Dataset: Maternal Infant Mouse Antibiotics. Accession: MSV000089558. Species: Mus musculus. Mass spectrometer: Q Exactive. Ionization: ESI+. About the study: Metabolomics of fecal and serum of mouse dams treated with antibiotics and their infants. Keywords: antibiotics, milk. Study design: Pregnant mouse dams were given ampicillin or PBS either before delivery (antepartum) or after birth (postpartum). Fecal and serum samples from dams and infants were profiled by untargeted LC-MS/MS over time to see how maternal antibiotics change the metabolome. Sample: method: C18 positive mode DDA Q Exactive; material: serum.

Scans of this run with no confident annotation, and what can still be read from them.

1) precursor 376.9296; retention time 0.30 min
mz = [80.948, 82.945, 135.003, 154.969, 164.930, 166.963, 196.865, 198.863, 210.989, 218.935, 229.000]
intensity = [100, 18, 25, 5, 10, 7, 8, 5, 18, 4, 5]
Reads as inorganic or metal-containing ion.

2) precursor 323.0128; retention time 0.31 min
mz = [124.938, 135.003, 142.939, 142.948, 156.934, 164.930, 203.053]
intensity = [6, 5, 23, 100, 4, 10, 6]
Reads as inorganic or metal-containing ion.

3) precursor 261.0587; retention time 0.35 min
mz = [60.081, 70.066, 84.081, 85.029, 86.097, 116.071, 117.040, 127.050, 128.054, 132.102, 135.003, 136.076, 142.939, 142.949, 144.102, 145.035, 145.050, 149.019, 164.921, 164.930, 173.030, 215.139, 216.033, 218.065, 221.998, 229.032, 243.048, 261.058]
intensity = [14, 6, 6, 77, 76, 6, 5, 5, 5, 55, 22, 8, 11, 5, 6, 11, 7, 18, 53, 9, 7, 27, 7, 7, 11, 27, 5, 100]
Precursor loses CH4O to 229.032. Small ions: 145.050 C6H9O4+, 127.050 C5H7N2O2+, 85.029 C4H5O2+, 70.066 C4H8N+, 60.081 C3H10N+.
